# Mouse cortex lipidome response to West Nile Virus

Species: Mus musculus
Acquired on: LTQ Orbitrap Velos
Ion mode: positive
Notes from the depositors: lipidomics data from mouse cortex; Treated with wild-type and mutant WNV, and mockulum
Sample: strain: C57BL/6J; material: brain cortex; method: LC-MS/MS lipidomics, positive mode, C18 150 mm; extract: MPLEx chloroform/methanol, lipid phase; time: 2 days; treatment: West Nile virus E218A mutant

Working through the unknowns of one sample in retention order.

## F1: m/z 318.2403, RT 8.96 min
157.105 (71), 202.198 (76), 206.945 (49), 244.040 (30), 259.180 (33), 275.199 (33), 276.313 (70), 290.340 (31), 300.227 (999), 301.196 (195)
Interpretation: Ion formula probably C18H33NNaO2+. This ion alone may not settle the call.

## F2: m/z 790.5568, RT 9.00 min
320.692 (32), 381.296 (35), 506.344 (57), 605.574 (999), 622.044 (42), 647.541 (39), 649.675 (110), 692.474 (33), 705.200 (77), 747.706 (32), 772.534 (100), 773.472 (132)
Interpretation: Ion formula probably C42H81NO10P+. (p = 0.55)

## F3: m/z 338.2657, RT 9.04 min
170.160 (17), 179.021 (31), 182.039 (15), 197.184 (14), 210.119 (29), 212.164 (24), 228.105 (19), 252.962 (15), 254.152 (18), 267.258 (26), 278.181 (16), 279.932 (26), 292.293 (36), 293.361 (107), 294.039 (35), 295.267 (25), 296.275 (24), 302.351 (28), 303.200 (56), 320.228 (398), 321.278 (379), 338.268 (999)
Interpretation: Ion formula probably C18H37NNaO3+. This ion alone may not settle the call.

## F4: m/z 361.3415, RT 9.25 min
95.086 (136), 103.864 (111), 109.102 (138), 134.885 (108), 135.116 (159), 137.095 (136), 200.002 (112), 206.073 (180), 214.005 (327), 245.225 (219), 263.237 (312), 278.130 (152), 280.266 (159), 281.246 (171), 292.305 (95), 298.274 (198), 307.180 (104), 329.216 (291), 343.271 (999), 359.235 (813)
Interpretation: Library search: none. No confident formula. Small ions: 109.102 C8H13+, 95.086 C7H11+.

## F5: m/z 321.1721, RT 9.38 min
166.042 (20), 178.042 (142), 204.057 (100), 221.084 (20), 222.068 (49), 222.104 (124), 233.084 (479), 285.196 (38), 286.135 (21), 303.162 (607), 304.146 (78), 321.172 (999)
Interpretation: Ion C18H26ClN2O+, likely [M+H]+ of C18H25ClN2O; structure open. (p = 0.89).
Peak assignments: 178.042 C10H9ClN+ | 204.057 C12H11ClN+ | 222.068 C12H13ClNO+ | 222.104 C13H17ClN+ | 233.084 C13H14ClN2+ | 285.196 C18H25N2O+ | 303.162 C18H24ClN2+ | 304.146 C18H23ClNO+ | 321.172 C18H26ClN2O+ precursor

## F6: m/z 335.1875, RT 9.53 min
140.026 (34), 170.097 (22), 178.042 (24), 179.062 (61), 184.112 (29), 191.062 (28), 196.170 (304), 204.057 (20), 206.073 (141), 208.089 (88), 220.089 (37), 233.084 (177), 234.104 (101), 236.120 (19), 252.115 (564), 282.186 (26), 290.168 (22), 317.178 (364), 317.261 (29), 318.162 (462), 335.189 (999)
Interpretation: Ion C19H28ClN2O+, likely [M+H]+ of C19H27ClN2O; structure open. (p = 0.88).
Peak assignments: 140.026 C7H7ClN+ | 178.042 C10H9ClN+ | 179.062 C11H12Cl+ | 184.112 C13H14N+ | 191.062 C12H12Cl+ | 196.170 C12H22NO+ | 206.073 C12H13ClN+ | 208.089 C12H15ClN+ | 220.089 C13H15ClN+ | 233.084 C13H14ClN2+ | 234.104 C14H17ClN+ | 252.115 C14H19ClNO+ | 317.178 C19H26ClN2+ | 318.162 C19H25ClNO+ | 335.189 C19H28ClN2O+ precursor

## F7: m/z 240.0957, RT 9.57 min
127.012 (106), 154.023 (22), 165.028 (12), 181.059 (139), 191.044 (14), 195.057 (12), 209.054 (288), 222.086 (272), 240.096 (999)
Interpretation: Ion formula probably C13H17ClNO+. What was isolated is the M+2 isotope of that ion.

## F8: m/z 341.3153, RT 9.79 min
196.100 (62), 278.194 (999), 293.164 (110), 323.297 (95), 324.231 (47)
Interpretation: Ion formula probably C20H41N2O2+. A better scan would help confirm this. Some main peaks are unassigned, so the spectrum may be mixed.

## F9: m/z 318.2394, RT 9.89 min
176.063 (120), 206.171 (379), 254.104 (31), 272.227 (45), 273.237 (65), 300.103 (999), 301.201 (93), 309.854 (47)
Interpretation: Composition C18H33NNaO2+; not identified further. This ion alone may not settle the call.

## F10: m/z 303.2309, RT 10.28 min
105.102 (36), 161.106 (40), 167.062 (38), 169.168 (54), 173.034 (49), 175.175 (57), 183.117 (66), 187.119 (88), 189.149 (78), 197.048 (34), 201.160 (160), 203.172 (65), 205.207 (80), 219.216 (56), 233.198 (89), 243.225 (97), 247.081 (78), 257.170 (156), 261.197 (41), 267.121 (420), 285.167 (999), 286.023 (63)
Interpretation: Composition C20H31O2+; not identified further. A better scan would help confirm this. Some main peaks are unassigned, so the spectrum may be mixed.

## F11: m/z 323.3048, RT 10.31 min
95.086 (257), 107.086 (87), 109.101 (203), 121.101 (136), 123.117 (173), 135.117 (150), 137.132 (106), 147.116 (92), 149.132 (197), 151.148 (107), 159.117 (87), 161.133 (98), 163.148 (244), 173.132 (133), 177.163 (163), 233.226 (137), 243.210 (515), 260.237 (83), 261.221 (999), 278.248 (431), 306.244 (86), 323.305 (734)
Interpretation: Ion formula probably C20H39N2O+. This ion alone may not settle the call. (p = 0.55).
Peak assignments: 95.086 C7H11+ | 107.086 C8H11+ | 109.101 C8H13+ | 121.101 C9H13+ | 123.117 C9H15+ | 135.117 C10H15+ | 137.132 C10H17+ | 147.116 C11H15+ | 149.132 C11H17+ | 151.148 C11H19+ | 159.117 C12H15+ | 161.133 C12H17+ | 163.148 C12H19+ | 173.132 C13H17+ | 177.163 C13H21+ | 233.226 C17H29+ | 260.237 C18H30N+ | 278.248 C18H32NO+ | 323.305 C20H39N2O+ precursor

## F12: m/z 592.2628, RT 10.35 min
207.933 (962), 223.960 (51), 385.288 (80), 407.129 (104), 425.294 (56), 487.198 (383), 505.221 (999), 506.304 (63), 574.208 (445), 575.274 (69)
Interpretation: Composition C28H44NNaO9P+; not identified further. A better scan would help confirm this.

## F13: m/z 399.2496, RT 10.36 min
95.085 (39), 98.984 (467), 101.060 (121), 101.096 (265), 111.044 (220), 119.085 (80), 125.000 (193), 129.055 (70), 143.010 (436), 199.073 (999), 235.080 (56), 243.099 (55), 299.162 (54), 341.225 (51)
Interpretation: Likely Tri(butoxyethyl)phosphate, CCCCOCCOP(=O)(OCCOCCCC)OCCOCCCC or a close isomer (C18H39O7P, [M+H]+). (p = 0.86).
Candidates for C18H39O7P [M+H]+, with the chance of each: Tri(butoxyethyl)phosphate, CCCCOCCOP(=O)(OCCOCCCC)OCCOCCCC 43% | other 57%
Peak assignments: 98.984 H4O4P+ | 101.060 C5H9O2+ | 101.096 C6H13O+ | 111.044 C6H7O2+ | 119.085 C9H11+ | 125.000 C2H6O4P+ | 129.055 C6H9O3+ | 143.010 C2H8O5P+ | 199.073 C6H16O5P+ | 243.099 C8H20O6P+ | 299.162 C12H28O6P+

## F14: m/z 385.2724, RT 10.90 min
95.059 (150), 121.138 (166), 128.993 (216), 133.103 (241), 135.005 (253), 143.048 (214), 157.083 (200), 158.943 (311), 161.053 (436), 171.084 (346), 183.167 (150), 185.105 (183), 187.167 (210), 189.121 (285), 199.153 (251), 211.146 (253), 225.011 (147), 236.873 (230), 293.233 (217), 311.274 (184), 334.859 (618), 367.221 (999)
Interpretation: Ion formula probably C25H37O3+. Some main peaks are unassigned, so the spectrum may be mixed.

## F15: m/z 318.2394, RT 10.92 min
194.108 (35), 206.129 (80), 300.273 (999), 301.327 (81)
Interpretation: Composition C18H33NNaO2+; not identified further. This ion alone may not settle the call.

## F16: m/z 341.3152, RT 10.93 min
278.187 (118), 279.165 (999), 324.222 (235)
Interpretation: Ion formula probably C20H41N2O2+. Some main peaks are unassigned, so the spectrum may be mixed.

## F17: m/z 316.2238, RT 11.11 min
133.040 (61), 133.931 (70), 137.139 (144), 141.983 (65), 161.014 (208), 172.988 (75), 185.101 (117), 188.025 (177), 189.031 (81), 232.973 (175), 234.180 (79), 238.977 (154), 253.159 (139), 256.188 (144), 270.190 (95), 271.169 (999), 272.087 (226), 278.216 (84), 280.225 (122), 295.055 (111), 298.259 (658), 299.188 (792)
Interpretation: Composition C18H31NNaO2+; not identified further. This ion alone may not settle the call.

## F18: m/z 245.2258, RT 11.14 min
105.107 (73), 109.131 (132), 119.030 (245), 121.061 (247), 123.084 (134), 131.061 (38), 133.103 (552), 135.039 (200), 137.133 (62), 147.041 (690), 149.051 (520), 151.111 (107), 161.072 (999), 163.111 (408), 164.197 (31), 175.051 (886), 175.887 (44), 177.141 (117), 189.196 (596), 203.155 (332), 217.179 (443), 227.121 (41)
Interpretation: Composition C18H29+; not identified further. A better scan would help confirm this. Some main peaks are unassigned, so the spectrum may be mixed.

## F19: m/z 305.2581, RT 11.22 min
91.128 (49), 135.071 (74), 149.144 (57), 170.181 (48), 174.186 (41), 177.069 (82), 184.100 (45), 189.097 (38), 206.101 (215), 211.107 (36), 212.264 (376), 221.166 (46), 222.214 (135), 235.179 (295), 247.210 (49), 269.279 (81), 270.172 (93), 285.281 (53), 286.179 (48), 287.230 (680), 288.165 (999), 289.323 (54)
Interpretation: Composition C19H33N2O+; not identified further. A better scan would help confirm this.

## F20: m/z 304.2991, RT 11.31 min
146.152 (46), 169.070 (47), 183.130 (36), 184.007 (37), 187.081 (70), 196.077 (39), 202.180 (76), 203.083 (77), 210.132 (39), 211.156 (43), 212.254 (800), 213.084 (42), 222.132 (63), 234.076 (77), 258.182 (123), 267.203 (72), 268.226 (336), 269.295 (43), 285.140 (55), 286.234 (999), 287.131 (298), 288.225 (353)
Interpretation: Composition C21H38N+; not identified further. A better scan would help confirm this. Some main peaks are unassigned, so the spectrum may be mixed.

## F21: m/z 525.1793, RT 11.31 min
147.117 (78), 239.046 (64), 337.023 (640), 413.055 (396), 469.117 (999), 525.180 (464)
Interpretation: Ion formula probably C25H35O8P2+. (p = 0.67).
Candidates for C25H34O8P2 [M+H]+, with the chance of each: CC(C)(C)c1ccc(OP2(=O)OCC3(COP(=O)(Oc4ccccc4)OC3)CO2)c(C(C)(C)C)c1 (in silico) 13% | other 87%
Peak assignments: 147.117 C11H15+ | 239.046 C11H12O4P+ | 337.023 C11H15O8P2+ | 413.055 C17H19O8P2+ | 469.117 C21H27O8P2+ | 525.180 C25H35O8P2+ precursor

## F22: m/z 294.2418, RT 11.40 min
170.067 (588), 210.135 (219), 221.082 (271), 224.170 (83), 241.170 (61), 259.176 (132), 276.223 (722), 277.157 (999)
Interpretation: Composition C18H32NO2+; not identified further. A better scan would help confirm this. Some main peaks are unassigned, so the spectrum may be mixed.
